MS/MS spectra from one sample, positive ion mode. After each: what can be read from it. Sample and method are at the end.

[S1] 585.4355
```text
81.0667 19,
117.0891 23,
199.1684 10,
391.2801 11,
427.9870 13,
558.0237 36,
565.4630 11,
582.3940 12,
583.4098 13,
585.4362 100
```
Unassigned. RT 8.7 min.

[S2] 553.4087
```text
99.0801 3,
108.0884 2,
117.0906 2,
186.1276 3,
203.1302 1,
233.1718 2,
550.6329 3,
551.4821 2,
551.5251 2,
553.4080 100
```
Best ion formula, uncertain: C30H58NaO7+. A better scan would help confirm this. RT 8.8 min.

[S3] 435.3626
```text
98.9838 100 <H4O4P+>,
116.9943 10,
197.0096 4,
215.9877 5,
229.0027 6,
247.0093 3,
267.1769 8,
433.2968 18,
435.3684 4
```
Tentatively Tris(2-ethylhexyl)phosphate, CCCCC(CC)COP(=O)(OCC(CC)CCCC)OCC(CC)CCCC (C24H51O4P, [M+H]+). Likely class: Organic phosphoric acids and derivatives. A better scan would help confirm this. Confidence 0.56. RT 8.8 min.
Chance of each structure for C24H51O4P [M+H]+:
- Tris(2-ethylhexyl)phosphate, CCCCC(CC)COP(=O)(OCC(CC)CCCC)OCC(CC)CCCC 0.56
- dodecyl dihexyl phosphate, CCCCCCCCCCCCOP(=O)(OCCCCCC)OCCCCCC 0.06
- trioctyl phosphate, CCCCCCCCOP(=O)(OCCCCCCCC)OCCCCCCCC 0.05
- not listed 0.33

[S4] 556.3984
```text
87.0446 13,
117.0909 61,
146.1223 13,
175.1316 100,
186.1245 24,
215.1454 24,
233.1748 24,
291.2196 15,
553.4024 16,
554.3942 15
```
Fragments with one fitting formula: 87.0446 C4H7O2+. RT 8.8 min.

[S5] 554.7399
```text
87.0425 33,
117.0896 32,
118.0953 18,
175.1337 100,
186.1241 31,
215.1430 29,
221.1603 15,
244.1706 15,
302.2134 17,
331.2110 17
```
No annotation. RT 8.8 min.

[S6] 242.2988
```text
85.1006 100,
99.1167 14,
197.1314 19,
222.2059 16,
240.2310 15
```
Not annotated. RT 8.9 min.

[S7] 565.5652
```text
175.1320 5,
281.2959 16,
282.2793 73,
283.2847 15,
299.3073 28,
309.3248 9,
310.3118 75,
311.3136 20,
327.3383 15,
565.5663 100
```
Best ion formula, uncertain: C36H73N2O2+. A better scan would help confirm this. RT 9.0 min.

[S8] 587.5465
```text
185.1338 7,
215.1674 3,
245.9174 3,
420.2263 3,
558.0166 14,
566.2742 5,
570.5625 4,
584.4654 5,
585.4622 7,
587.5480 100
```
Best ion formula, uncertain: C36H72N2NaO2+. Another ion of the same compound would help confirm this. RT 9.0 min.

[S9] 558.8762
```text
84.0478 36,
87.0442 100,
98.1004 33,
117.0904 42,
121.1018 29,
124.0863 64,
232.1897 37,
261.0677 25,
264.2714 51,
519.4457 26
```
Fragments with one fitting formula: 124.0863 C6H10N3+, 121.1018 C9H13+, 87.0442 C4H7O2+. RT 9.1 min.

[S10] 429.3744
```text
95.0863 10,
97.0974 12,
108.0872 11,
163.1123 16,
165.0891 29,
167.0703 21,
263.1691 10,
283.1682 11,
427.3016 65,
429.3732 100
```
Composition C29H49O2+; not identified further. A better scan would help confirm this. RT 9.1 min.

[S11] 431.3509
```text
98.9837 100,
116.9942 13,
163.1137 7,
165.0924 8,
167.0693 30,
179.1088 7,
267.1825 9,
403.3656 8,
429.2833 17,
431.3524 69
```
Best ion formula, uncertain: C28H47O3+. Some main peaks are unassigned, so the spectrum may be mixed. RT 9.1 min.

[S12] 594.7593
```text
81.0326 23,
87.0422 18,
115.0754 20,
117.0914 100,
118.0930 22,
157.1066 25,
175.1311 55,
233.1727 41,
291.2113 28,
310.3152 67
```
Fragments with one fitting formula: 117.0914 C6H13O2+, 115.0754 C6H11O2+. RT 9.2 min.

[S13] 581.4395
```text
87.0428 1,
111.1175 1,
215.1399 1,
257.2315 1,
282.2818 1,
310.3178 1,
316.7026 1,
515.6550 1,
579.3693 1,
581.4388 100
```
Best ion formula, uncertain: C32H62NaO7+. Another ion of the same compound would help confirm this. RT 9.2 min.

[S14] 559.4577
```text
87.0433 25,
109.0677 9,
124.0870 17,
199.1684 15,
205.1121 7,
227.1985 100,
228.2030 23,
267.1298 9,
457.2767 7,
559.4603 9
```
Best ion formula, uncertain: C32H63O7+. RT 9.2 min.

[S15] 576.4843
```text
175.1315 10 <C9H19O3+>,
199.1724 9,
208.9027 8,
227.2001 100 <C14H27O2+>,
228.2058 22,
255.2284 8,
324.2876 8,
574.3793 9,
574.4319 10,
576.4821 21 <C32H66NO7+ (precursor)>
```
C32H66NO7+; most likely C32H62O7 as [M+NH4]+. No structure assigned. A better scan would help confirm this. Confidence 0.72. RT 9.2 min.
Chance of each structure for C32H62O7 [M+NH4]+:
- CCCCCCCCCCCC(=O)OCCOCCOCCOCCOC(=O)CCCCCCCCCCC 0.24
- not listed 0.76

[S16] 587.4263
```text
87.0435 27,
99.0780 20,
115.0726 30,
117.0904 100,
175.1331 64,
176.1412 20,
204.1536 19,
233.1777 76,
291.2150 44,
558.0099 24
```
Fragments with one fitting formula: 87.0435 C4H7O2+. RT 9.2 min.

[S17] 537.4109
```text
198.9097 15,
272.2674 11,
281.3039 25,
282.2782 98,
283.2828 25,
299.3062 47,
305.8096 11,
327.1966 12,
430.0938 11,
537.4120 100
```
Best ion formula, uncertain: C30H58NaO6+. Another ion of the same compound would help confirm this. RT 9.3 min.

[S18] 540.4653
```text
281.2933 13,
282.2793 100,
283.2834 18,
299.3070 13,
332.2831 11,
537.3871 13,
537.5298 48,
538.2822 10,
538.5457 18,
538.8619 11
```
Best ion formula, uncertain: C32H62NO5+. A better scan would help confirm this. Some main peaks are unassigned, so the spectrum may be mixed. RT 9.3 min.

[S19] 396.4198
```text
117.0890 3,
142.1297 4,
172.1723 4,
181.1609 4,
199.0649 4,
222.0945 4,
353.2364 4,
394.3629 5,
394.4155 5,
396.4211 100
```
Best ion formula, uncertain: C26H54NO+. A better scan would help confirm this. RT 9.4 min.

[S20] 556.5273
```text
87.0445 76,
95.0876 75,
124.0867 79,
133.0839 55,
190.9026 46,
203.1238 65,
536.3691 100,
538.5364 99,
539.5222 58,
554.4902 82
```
Composition C34H70NO4+; not identified further. A better scan would help confirm this. Some main peaks are unassigned, so the spectrum may be mixed. RT 9.4 min.

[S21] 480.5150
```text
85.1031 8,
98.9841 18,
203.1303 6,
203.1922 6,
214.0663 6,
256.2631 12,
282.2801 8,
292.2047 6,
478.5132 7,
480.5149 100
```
Best ion formula, uncertain: C32H66NO+. A better scan would help confirm this. RT 9.5 min.

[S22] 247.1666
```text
80.9462 9,
85.0869 9,
120.9325 11,
124.0864 100 <C6H10N3+ (C6H9N3 lost)>,
147.1165 8,
165.0071 16,
166.1089 10 <C7H12N5+ (C5H7N lost)>,
170.1554 11,
244.9470 14,
247.1633 14 <C12H19N6+ (precursor)>
```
Best ion formula, uncertain: C12H19N6+. A better scan would help confirm this. Confidence 0.90. RT 9.5 min.

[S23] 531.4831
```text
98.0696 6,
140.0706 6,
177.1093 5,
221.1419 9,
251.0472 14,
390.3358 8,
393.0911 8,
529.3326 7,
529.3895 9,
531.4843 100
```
Best ion formula, uncertain: C32H64N2NaO2+. Another ion of the same compound would help confirm this. RT 9.7 min.

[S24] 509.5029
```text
253.2689 8,
254.2463 44 <C16H32NO+>,
255.2516 7,
271.2747 24 <C16H35N2O+>,
272.2820 7,
281.2958 9 <C18H37N2+>,
282.2791 49 <C18H36NO+>,
283.2844 14,
299.3088 15,
509.5051 100 <C32H65N2O2+ (precursor)>
```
Best ion formula, uncertain: C32H65N2O2+. A better scan would help confirm this. Confidence 0.77. RT 9.7 min.
Chance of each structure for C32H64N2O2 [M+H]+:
- N-[2-(tetradecanoylamino)ethyl]hexadecanamide, CCCCCCCCCCCCCCCC(=O)NCCNC(=O)CCCCCCCCCCCCC 0.11
- N-[4-(tetradecanoylamino)butyl]tetradecanamide, CCCCCCCCCCCCCC(=O)NCCCCNC(=O)CCCCCCCCCCCCC 0.03
- not listed 0.86

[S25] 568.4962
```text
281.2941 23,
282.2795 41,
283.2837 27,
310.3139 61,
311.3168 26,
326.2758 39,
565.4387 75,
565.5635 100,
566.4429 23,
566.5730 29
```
Best ion formula, uncertain: C34H66NO5+. A better scan would help confirm this. Some main peaks are unassigned, so the spectrum may be mixed. RT 9.7 min.

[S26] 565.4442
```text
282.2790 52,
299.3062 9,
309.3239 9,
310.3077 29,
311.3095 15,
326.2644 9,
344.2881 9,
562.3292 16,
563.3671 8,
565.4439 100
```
Best ion formula, uncertain: C32H62NaO6+. Another ion of the same compound would help confirm this. RT 9.7 min.

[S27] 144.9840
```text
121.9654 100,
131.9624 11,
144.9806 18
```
Best ion formula, uncertain: C5H2N2NaS+. A better scan would help confirm this. Some main peaks are unassigned, so the spectrum may be mixed. RT 9.9 min.

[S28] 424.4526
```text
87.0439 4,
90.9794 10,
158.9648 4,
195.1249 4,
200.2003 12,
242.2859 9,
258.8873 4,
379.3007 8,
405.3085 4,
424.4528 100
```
Best ion formula, uncertain: C28H58NO+. A better scan would help confirm this. RT 10.0 min.

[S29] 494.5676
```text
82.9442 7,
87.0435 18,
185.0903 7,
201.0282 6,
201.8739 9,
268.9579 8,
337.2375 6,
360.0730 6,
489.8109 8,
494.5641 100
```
Best ion formula, uncertain: C34H72N+. A better scan would help confirm this. RT 10.0 min.

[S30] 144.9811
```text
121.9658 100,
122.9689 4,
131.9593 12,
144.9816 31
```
Reads as inorganic or metal-containing ion. Confidence 0.80. RT 10.1 min.

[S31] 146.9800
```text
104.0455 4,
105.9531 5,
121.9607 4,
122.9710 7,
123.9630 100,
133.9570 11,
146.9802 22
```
Reads as inorganic or metal-containing ion. Confidence 0.80. RT 10.2 min.

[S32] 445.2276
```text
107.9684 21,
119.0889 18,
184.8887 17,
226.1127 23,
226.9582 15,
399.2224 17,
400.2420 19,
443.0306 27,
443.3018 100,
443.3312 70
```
Mass differences fit CH2O2 to 399.2224. RT 10.2 min.

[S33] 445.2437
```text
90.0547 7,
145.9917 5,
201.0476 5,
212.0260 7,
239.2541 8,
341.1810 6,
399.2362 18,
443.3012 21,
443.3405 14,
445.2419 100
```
Mass differences fit CH2O2 to 399.2362. Fragments with one fitting formula: 90.0547 C3H8NO2+. RT 10.3 min.

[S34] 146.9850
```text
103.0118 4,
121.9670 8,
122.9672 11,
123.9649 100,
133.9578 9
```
Reads as inorganic or metal-containing ion. Confidence 0.80. RT 10.3 min.

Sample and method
Sample origin: Homo sapiens
Instrument: maXis impact HD
Method: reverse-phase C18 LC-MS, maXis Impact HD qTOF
Extract: 90% ethanol-water
Material: stool (fecal swab)
Dataset: American Gut Phase 1 - Metabolomics
Tags: human, stool, fecal, metabolome
